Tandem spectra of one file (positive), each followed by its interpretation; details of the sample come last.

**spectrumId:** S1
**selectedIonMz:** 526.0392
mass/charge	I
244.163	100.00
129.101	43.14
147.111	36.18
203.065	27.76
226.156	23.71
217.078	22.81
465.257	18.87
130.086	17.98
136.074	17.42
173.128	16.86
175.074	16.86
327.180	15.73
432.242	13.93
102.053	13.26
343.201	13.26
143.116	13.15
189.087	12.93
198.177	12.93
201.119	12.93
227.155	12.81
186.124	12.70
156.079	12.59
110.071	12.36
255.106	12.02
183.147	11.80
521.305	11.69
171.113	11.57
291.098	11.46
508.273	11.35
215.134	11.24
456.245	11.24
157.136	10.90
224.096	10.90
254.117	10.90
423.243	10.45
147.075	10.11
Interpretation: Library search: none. No formula scored well. Low-mass fragments fit 147.075 C5H11N2O3+, 102.053 C4H8NO2+. RT 3.3 min.

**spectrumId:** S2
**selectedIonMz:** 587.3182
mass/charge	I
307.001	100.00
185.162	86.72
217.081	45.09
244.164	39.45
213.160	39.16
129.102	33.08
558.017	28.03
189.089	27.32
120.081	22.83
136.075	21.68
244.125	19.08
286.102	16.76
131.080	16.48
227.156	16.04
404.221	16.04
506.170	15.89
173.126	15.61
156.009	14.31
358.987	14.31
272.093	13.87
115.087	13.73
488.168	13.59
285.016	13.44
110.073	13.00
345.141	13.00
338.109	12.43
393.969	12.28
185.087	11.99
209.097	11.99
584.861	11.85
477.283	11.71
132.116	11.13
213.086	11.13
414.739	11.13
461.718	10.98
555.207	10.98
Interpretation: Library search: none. No formula scored well. Low-mass fragments fit 131.080 C5H11N2O2+, 120.081 C8H10N+, 115.087 C5H11N2O+. RT 3.5 min.

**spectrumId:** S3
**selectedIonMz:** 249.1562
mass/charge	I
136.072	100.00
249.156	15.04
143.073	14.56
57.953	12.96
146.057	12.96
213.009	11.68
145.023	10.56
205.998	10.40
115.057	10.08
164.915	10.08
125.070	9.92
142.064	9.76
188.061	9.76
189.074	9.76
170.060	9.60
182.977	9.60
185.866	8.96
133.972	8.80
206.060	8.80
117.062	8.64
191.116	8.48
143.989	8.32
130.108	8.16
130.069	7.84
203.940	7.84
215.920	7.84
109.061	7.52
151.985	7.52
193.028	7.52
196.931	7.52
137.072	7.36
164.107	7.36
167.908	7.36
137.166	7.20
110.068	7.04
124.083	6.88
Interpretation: Ion formula probably C12H22N2NaO2+. This ion alone may not settle the call. RT 1.1 min.
Fragment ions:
249.156 C12H22N2NaO2+ (precursor)
164.107 C10H14NO+ (loss of C2H8NNaO)
146.057 C7H9NNaO+
136.072 C6H11NNaO+
125.070 C6H9N2O+
109.061 C5H10NaO+

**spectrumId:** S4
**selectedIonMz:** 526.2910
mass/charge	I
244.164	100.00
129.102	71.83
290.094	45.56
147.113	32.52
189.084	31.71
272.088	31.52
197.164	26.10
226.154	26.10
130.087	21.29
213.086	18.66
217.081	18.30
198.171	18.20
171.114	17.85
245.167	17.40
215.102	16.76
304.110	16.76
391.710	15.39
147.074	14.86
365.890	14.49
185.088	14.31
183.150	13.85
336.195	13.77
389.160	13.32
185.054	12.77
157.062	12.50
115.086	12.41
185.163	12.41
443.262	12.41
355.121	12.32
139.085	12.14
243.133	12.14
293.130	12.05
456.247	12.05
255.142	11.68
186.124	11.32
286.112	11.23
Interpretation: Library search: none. No formula scored well. Low-mass fragments fit 130.087 C6H12NO2+, 115.086 C5H11N2O+. RT 3.3 min.

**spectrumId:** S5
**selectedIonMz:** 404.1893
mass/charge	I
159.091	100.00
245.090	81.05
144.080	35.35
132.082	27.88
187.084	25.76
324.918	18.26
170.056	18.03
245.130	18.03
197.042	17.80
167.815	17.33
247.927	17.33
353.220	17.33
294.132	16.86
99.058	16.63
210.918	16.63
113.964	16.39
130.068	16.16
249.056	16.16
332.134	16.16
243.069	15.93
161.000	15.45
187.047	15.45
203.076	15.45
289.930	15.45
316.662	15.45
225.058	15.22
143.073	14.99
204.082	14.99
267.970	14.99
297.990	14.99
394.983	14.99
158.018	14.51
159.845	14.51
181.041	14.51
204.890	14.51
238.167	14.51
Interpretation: C19H26N5O5+; most likely C19H25N5O5 as [M+H]+. No structure assigned. A better scan would help confirm this. RT 2.0 min.
Fragment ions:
332.134 C15H18N5O4+ (loss of C4H8O)
249.056 C16H9O3+
245.130 C14H17N2O2+
245.090 C13H13N2O3+
203.076 C6H11N4O4+
187.047 C5H7N4O4+
170.056 C6H8N3O3+
159.091 C10H11N2+
144.080 C10H10N+
132.082 C9H10N+

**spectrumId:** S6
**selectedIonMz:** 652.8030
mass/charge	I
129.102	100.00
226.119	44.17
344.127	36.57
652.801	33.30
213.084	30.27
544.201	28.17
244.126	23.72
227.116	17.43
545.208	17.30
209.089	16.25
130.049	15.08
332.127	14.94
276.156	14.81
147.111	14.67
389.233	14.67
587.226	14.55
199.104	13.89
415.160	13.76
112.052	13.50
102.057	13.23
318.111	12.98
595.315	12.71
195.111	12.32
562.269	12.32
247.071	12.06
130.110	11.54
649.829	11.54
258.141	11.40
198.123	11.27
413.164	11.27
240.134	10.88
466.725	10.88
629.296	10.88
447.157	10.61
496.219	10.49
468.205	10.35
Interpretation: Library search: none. No formula scored well. Low-mass fragments fit 147.111 C6H15N2O2+. RT 3.3 min.

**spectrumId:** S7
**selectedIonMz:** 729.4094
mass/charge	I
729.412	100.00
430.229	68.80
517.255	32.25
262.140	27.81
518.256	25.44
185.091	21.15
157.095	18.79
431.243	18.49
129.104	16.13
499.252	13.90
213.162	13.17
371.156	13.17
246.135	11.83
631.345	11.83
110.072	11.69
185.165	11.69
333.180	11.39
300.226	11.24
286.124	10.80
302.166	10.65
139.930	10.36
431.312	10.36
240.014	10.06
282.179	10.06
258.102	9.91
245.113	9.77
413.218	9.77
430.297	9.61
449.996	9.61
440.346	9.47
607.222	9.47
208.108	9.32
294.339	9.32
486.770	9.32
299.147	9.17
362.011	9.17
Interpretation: C32H57N8O11+; most likely C32H56N8O11 as [M+H]+. No structure assigned. A better scan would help confirm this. RT 0.9 min.
Ranked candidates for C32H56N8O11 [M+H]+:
CC(C)CC(NC(=O)C(N)C(C)C)C(=O)NC(CO)C(=O)N1CCCC1C(=O)NC(C)C(=O)NC(CC(=O)O)C(=O)NC(CCCCN)C(=O)O: 30%
other: 70%
Fragment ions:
729.412 C32H57N8O11+ (precursor)
517.255 C16H37N8O11+
413.218 C21H33O8+
282.179 C14H24N3O3+
213.162 C16H21+
208.108 C10H14N3O2+
185.165 C10H21N2O+
185.091 C8H13N2O3+

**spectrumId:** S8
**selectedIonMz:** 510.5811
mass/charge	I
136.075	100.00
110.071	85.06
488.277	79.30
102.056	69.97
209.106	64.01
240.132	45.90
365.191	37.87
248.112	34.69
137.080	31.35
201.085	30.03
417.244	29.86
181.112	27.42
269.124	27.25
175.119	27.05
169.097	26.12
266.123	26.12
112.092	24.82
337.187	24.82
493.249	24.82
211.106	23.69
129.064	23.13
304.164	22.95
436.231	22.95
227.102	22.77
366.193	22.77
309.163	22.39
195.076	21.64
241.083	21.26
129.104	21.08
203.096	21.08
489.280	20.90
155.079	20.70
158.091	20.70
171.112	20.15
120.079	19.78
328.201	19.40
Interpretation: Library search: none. No formula scored well. Low-mass fragments fit 102.056 C4H8NO2+. RT 3.1 min.

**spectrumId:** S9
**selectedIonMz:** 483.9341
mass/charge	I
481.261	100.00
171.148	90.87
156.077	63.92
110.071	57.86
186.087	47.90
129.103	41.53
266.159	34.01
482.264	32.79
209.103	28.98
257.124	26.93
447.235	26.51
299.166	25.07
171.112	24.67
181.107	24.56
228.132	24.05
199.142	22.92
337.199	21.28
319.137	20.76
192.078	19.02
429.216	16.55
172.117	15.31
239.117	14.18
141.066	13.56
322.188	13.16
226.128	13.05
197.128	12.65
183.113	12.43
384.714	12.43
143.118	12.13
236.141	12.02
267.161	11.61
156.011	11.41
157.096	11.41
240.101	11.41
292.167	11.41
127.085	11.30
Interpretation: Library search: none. No formula scored well. Low-mass fragments fit 143.118 C7H15N2O+. RT 3.5 min.

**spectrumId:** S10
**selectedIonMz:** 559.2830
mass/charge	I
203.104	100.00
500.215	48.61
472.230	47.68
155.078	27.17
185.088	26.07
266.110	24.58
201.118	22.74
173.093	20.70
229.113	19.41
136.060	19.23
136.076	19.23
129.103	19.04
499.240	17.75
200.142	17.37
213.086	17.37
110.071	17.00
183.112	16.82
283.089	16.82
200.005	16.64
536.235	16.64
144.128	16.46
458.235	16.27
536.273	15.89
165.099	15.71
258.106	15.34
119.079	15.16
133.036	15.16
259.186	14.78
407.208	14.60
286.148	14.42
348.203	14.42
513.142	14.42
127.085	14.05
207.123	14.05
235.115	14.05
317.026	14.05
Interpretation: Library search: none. No formula scored well. RT 3.3 min.

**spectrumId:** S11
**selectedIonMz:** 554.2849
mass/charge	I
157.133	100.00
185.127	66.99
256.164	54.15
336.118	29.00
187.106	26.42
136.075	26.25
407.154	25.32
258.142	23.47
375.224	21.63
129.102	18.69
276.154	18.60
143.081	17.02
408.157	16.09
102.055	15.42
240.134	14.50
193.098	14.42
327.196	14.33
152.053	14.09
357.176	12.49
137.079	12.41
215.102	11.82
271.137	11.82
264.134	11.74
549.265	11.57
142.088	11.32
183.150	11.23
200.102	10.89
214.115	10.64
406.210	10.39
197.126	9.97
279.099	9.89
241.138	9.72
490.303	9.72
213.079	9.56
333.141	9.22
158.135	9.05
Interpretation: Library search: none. No formula scored well. Low-mass fragments fit 102.055 C4H8NO2+. RT 3.2 min.

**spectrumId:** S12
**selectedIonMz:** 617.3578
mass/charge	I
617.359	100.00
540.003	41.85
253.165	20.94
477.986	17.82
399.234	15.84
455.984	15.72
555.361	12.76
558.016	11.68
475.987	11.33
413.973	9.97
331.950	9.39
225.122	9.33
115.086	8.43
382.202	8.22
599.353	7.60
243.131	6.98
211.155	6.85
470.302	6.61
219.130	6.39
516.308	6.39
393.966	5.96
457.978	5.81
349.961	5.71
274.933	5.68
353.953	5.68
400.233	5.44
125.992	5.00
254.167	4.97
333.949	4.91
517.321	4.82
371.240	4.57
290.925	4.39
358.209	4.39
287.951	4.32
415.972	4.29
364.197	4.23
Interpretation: Ion formula probably C26H49N8O9+. A better scan would help confirm this. RT 3.1 min.

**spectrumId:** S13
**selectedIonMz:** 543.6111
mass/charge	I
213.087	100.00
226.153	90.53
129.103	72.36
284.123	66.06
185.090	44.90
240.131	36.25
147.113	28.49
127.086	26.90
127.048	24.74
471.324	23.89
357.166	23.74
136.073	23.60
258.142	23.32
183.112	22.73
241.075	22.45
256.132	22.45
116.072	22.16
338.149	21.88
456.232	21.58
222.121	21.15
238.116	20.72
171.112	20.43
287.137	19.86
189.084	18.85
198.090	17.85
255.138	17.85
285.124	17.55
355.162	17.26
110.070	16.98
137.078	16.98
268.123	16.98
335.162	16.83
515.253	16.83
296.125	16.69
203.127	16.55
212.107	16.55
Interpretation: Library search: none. No formula scored well. Low-mass fragments fit 116.072 C5H10NO2+. RT 3.5 min.

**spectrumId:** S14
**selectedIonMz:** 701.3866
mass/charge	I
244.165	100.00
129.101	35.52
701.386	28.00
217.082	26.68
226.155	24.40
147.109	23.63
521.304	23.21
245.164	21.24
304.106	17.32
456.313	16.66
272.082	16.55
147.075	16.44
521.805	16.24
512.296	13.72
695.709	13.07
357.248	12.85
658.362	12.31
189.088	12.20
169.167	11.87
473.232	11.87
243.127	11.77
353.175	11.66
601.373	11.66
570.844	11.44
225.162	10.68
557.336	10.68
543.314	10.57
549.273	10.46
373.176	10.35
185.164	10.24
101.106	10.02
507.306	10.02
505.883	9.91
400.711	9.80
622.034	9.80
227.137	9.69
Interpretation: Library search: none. No formula scored well. Low-mass fragments fit 147.075 C5H11N2O3+, 101.106 C5H13N2+. RT 3.4 min.

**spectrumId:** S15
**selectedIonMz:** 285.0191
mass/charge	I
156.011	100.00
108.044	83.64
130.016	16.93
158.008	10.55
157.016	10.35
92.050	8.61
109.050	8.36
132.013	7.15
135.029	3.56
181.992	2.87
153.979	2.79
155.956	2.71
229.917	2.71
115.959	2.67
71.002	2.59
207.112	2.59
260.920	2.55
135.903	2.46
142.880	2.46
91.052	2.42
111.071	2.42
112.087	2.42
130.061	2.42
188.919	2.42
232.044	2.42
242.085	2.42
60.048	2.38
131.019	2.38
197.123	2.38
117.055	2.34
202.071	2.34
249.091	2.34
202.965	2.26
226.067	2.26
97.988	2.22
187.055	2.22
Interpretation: [M+H]+ of C10H9ClN4O2S, probably Sulfachloropyridazine, Nc1ccc(S(=O)(=O)Nc2ccc(Cl)nn2)cc1. Class: Benzene and substituted derivatives. RT 3.4 min.
Ranked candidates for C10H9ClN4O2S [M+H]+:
Sulfachloropyridazine, Nc1ccc(S(=O)(=O)Nc2ccc(Cl)nn2)cc1: 75%
Sulfaclozine, Nc1ccc(S(=O)(=O)Nc2cncc(Cl)n2)cc1: 4%
other: 21%
Fragment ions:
156.011 C6H6NO2S+
130.016 C4H5ClN3+
108.044 C6H6NO+
92.050 C6H6N+

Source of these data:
Organism: Homo sapiens
MS platform: maXis
Material: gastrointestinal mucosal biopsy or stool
Method: aqueous extract, maXis
Data set: Human dataset
Keywords: Human, Gastrointestinal tract
Accession: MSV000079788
